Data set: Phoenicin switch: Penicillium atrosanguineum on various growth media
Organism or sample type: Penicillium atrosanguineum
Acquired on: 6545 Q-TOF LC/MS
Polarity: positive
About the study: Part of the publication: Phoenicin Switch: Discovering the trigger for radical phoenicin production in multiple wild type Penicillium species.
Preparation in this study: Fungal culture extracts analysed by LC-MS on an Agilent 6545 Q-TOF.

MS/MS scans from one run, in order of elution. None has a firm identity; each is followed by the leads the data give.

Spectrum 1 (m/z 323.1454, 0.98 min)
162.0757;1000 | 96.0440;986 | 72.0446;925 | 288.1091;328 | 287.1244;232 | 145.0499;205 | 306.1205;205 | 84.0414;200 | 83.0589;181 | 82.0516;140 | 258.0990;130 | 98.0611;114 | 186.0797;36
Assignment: Possibly a dimer of the ion at 162.0757. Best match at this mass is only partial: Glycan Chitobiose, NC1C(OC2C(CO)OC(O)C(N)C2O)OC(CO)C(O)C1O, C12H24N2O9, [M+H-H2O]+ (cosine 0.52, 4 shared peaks). Tentative formulas, best first: C16H20N4NaO2+ (89% of fragment height). Mass differences fit NH3 to 306.1205, H2O + NH3 to 288.1091, 2 H2O to 287.1244. Fragments with one fitting formula: 72.0446 C3H6NO+.

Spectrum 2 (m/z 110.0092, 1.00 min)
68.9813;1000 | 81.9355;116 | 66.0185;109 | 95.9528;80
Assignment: Reads as inorganic or metal-containing ion.

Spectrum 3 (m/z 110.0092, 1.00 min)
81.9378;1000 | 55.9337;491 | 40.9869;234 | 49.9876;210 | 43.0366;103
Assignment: Reads as inorganic or metal-containing ion. A better scan would help confirm this.

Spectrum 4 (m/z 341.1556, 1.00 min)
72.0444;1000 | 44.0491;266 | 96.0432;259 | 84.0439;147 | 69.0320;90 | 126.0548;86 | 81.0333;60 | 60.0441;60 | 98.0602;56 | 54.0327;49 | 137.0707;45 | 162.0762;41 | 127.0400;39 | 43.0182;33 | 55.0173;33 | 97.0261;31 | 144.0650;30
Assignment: [M+H]+ of C12H24N2O9, probably Glycan Chitobiose, NC1C(OC2C(CO)OC(O)C(N)C2O)OC(CO)C(O)C1O.
Chance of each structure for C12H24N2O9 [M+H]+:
73% Glycan Chitobiose, NC1C(OC2C(CO)OC(O)C(N)C2O)OC(CO)C(O)C1O
27% other
Assigned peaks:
162.0762 = C6H12NO4+
137.0707 = C7H9N2O+
126.0548 = C6H8NO2+
98.0602 = C5H8NO+
96.0432 = C5H6NO+
84.0439 = C4H6NO+
81.0333 = C5H5O+
72.0444 = C3H6NO+
60.0441 = C2H6NO+
54.0327 = C3H4N+
44.0491 = C2H6N+

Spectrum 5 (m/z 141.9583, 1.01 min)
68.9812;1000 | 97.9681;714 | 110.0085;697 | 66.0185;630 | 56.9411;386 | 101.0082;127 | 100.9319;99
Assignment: Reads as inorganic or metal-containing ion.

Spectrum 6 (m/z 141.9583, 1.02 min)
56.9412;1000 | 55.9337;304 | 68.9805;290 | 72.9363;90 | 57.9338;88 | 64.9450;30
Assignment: Reads as inorganic or metal-containing ion.

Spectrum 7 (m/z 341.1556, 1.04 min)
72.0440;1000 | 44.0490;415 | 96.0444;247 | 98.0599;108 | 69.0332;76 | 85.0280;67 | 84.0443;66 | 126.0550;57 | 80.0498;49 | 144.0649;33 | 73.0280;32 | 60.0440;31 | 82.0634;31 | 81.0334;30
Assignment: [M+H]+ of C12H24N2O9, probably Glycan Chitobiose, NC1C(OC2C(CO)OC(O)C(N)C2O)OC(CO)C(O)C1O.
Chance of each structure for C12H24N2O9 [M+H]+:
74% Glycan Chitobiose, NC1C(OC2C(CO)OC(O)C(N)C2O)OC(CO)C(O)C1O
26% other
Assigned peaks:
126.0550 = C6H8NO2+
98.0599 = C5H8NO+
96.0444 = C5H6NO+
85.0280 = C4H5O2+
84.0443 = C4H6NO+
80.0498 = C5H6N+
72.0440 = C3H6NO+
69.0332 = C4H5O+
44.0490 = C2H6N+

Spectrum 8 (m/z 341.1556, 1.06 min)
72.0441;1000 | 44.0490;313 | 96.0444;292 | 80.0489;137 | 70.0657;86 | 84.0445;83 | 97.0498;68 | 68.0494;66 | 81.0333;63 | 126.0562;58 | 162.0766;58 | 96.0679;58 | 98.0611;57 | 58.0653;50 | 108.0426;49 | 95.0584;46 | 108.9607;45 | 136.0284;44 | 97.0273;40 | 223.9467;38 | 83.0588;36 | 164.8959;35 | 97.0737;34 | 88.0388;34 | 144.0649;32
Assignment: [M+H]+ of C12H24N2O9, probably Glycan Chitobiose, NC1C(OC2C(CO)OC(O)C(N)C2O)OC(CO)C(O)C1O.
Chance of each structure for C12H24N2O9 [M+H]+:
72% Glycan Chitobiose, NC1C(OC2C(CO)OC(O)C(N)C2O)OC(CO)C(O)C1O
28% other
Assigned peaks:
162.0766 = C6H12NO4+
97.0273 = C5H5O2+
96.0444 = C5H6NO+
84.0445 = C4H6NO+
81.0333 = C5H5O+
80.0489 = C5H6N+
72.0441 = C3H6NO+
70.0657 = C4H8N+
68.0494 = C4H6N+
58.0653 = C3H8N+
44.0490 = C2H6N+

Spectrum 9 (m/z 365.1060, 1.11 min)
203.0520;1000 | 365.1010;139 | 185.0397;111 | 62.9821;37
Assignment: Ion formula probably C13H18N4NaO7+.
Assigned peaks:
203.0520 = C6H12NaO6+
185.0397 = C3H9N2O7+

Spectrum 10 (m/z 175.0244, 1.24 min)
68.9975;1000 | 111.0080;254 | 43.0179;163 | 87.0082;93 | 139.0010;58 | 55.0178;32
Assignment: C6H7O6+; most likely C6H6O6 as [M+H]+. No structure assigned.
Chance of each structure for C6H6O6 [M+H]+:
13% Aconitic acid, O=C(O)C=C(CC(=O)O)C(=O)O
87% other
Assigned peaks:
111.0080 = C5H3O3+ loss of CH2O2 + H2O
87.0082 = C3H3O3+ loss of C3H4O3
68.9975 = C3HO2+
43.0179 = C2H3O+

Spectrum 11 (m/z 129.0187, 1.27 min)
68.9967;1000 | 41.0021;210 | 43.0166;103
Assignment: Ion formula probably C5H5O4+. A better scan would help confirm this.
Chance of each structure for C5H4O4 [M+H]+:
14% 4,5-dihydroxypyran-2-one, O=c1cc(O)c(O)co1
13% O=c1cc(O)oc(O)c1 (in silico)
3% 2-methylidene-1,3-dioxane-4,6-dione, C=C1OC(=O)CC(=O)O1
70% other
Assigned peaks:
68.9967 = C3HO2+ loss of C2H4O2
41.0021 = C2HO+ loss of C3H4O3

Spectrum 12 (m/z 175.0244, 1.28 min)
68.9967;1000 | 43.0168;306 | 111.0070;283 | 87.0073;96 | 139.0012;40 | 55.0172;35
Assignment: C6H7O6+; most likely C6H6O6 as [M+H]+. No structure assigned.
Chance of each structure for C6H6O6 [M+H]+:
13% Aconitic acid, O=C(O)C=C(CC(=O)O)C(=O)O
87% other
Assigned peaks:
111.0070 = C5H3O3+ loss of CH2O2 + H2O
87.0073 = C3H3O3+ loss of C3H4O3
68.9967 = C3HO2+
43.0168 = C2H3O+

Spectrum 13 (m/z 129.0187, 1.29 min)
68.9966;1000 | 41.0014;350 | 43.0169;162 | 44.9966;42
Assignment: Ion formula probably C5H5O4+. A better scan would help confirm this.
Chance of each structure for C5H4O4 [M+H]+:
14% 4,5-dihydroxypyran-2-one, O=c1cc(O)c(O)co1
13% O=c1cc(O)oc(O)c1 (in silico)
3% 2-methylidene-1,3-dioxane-4,6-dione, C=C1OC(=O)CC(=O)O1
70% other
Assigned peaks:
68.9966 = C3HO2+ loss of C2H4O2
44.9966 = CHO2+ loss of C4H4O2
43.0169 = C2H3O+ loss of C3H2O3
41.0014 = C2HO+ loss of C3H4O3

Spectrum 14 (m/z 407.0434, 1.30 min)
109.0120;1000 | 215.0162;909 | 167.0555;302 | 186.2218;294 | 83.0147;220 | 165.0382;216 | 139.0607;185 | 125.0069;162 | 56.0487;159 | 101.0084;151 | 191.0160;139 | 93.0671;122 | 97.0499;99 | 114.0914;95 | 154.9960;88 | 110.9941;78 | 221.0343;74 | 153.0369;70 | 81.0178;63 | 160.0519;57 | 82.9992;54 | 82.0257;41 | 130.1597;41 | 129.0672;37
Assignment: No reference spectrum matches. No confident formula. Fragments with one fitting formula: 97.0499 C3H5N4+, 56.0487 C3H6N+.

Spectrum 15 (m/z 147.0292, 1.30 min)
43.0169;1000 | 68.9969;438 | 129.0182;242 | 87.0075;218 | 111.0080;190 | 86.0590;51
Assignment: [M+H]+ of C5H6O5; best candidate, uncertain: Acetonedicarboxylic acid, O=C(O)CC(=O)CC(=O)O.
Chance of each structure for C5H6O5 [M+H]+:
61% Acetonedicarboxylic acid, O=C(O)CC(=O)CC(=O)O
3% 2-hydroxy-2-methyl-1,3-dioxane-4,6-dione, CC1(O)OC(=O)CC(=O)O1
36% other
Assigned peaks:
129.0182 = C5H5O4+ loss of H2O
111.0080 = C5H3O3+ loss of 2 H2O
87.0075 = C3H3O3+ loss of C2H4O2
68.9969 = C3HO2+ loss of C2H6O3
43.0169 = C2H3O+

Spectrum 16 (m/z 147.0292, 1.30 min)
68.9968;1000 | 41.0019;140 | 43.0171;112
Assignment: [M+H]+ of C5H6O5; best candidate, uncertain: Acetonedicarboxylic acid, O=C(O)CC(=O)CC(=O)O.
Chance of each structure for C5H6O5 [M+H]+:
62% Acetonedicarboxylic acid, O=C(O)CC(=O)CC(=O)O
3% 2-hydroxy-2-methyl-1,3-dioxane-4,6-dione, CC1(O)OC(=O)CC(=O)O1
35% other
Assigned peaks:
68.9968 = C3HO2+ loss of C2H6O3
43.0171 = C2H3O+
41.0019 = C2HO+

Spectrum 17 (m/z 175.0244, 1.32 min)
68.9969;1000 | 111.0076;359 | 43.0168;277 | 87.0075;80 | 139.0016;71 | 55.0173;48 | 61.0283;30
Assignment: C6H7O6+; most likely C6H6O6 as [M+H]+. No structure assigned.
Chance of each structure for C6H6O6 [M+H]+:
13% Aconitic acid, O=C(O)C=C(CC(=O)O)C(=O)O
87% other
Assigned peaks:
111.0076 = C5H3O3+ loss of CH2O2 + H2O
87.0075 = C3H3O3+ loss of C3H4O3
68.9969 = C3HO2+
55.0173 = C3H3O+
43.0168 = C2H3O+

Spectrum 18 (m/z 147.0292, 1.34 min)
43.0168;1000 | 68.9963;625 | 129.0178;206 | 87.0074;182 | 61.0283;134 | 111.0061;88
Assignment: [M+H]+ of C5H6O5; best candidate, uncertain: Acetonedicarboxylic acid, O=C(O)CC(=O)CC(=O)O.
Chance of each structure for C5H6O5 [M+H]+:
62% Acetonedicarboxylic acid, O=C(O)CC(=O)CC(=O)O
3% 2-hydroxy-2-methyl-1,3-dioxane-4,6-dione, CC1(O)OC(=O)CC(=O)O1
35% other
Assigned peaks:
129.0178 = C5H5O4+ loss of H2O
87.0074 = C3H3O3+ loss of C2H4O2
68.9963 = C3HO2+ loss of C2H6O3
61.0283 = C2H5O2+ loss of C3H2O3
43.0168 = C2H3O+

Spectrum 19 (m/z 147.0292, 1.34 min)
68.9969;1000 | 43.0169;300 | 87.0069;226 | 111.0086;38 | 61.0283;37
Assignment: [M+H]+ of C5H6O5; best candidate, uncertain: Acetonedicarboxylic acid, O=C(O)CC(=O)CC(=O)O.
Chance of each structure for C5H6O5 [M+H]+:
63% Acetonedicarboxylic acid, O=C(O)CC(=O)CC(=O)O
3% 2-hydroxy-2-methyl-1,3-dioxane-4,6-dione, CC1(O)OC(=O)CC(=O)O1
34% other
Assigned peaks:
87.0069 = C3H3O3+ loss of C2H4O2
68.9969 = C3HO2+ loss of C2H6O3
43.0169 = C2H3O+
